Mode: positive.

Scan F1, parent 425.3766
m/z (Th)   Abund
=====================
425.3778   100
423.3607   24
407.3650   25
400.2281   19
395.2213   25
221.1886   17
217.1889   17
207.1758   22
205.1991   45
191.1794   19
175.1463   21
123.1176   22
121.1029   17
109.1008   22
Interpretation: Ion formula C30H49O+; adduct and structure open. A better scan would help confirm this. RT = 664 s

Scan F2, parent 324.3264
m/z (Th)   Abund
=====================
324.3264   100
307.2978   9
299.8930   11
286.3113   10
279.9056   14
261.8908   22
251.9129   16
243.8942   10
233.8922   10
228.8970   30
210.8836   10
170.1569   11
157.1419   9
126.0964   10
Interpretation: No confident match or formula. RT = 655 s

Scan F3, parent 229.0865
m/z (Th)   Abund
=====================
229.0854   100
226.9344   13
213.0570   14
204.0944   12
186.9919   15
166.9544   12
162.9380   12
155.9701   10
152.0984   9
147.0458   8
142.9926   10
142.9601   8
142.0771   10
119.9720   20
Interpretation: Ion formula probably C14H13O3+. A better scan would help confirm this. RT = 652 s

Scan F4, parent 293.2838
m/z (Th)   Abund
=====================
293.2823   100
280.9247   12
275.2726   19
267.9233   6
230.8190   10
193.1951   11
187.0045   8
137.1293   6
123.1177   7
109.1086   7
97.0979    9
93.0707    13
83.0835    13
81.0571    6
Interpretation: Ion formula probably C20H37O+. RT = 627 s

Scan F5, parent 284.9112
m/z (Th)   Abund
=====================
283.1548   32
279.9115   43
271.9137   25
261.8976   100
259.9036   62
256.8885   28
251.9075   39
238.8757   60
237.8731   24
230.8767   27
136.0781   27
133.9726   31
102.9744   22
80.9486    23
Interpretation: Likely inorganic or metal-containing ion. Estimated probability 0.65. RT = 647 s

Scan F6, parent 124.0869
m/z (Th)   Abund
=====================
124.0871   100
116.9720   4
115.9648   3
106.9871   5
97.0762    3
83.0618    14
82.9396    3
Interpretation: Ion formula probably C6H10N3+. RT = 614 s

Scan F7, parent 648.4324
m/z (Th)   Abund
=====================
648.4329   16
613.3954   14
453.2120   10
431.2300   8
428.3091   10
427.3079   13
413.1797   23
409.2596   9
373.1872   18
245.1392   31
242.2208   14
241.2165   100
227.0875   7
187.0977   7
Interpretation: Ion formula probably C33H62NO11+. Another ion of the same compound would help confirm this. RT = 604 s

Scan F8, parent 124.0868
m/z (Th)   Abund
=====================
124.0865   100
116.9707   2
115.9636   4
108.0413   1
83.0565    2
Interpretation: Ion formula C6H10N3+; adduct and structure open. A better scan would help confirm this. RT = 650 s

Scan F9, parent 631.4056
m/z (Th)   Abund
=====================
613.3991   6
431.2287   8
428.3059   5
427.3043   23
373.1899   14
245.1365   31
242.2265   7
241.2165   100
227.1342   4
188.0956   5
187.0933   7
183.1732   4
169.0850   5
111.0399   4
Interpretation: C33H59O11+; most likely C33H58O11 as [M+H]+. No structure assigned. Another ion of the same compound would help confirm this. Estimated probability 0.85. RT = 603 s.
Fragment ions: 169.0850 C9H13O3+ | 183.1732 C12H23O+ | 241.2165 C15H29O2+ | 427.3043 C24H43O6+

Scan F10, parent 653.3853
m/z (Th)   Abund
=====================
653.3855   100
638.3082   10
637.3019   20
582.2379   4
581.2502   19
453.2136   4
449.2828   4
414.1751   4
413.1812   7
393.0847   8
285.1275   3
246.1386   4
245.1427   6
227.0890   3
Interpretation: Ion formula probably C33H58NaO11+. A better scan would help confirm this. RT = 600 s

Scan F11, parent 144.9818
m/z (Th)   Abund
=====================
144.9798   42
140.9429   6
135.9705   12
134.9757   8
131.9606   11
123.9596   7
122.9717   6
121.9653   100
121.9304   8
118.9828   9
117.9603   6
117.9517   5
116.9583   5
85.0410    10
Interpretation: Likely inorganic or metal-containing ion. Estimated probability 0.80. RT = 644 s

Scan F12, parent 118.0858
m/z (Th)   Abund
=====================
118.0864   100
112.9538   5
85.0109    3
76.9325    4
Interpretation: Ion formula C5H12NO2+; adduct and structure open. A better scan would help confirm this. RT = 604 s

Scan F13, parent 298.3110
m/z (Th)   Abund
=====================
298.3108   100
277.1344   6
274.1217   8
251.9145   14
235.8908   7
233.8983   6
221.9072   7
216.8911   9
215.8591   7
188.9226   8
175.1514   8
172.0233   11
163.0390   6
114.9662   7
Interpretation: Ion formula probably C19H40NO+. A better scan would help confirm this. RT = 648 s

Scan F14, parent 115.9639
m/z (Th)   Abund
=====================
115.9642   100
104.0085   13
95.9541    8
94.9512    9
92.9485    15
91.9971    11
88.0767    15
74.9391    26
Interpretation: Likely inorganic or metal-containing ion. A better scan would help confirm this. Estimated probability 0.74. RT = 645 s

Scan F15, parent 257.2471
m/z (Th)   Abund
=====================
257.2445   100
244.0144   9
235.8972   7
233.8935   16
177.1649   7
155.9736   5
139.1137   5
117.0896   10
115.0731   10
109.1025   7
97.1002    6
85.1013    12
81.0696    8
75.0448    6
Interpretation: Small ions: 85.1013 C6H13+. RT = 606 s

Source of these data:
Source: Citrus sinensis
Acquired on: maXis 4G
Preparation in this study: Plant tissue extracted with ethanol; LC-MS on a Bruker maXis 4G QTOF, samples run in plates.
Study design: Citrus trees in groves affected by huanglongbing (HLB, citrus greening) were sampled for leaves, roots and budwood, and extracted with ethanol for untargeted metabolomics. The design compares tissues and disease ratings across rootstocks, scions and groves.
This injection: material: Leaf; hlb disease rating: 1; health: Non-Survivor; strain: Ruby Red; genotype: rootstock: 897 (Cleo x Flying Dragon Trifoliate)
Data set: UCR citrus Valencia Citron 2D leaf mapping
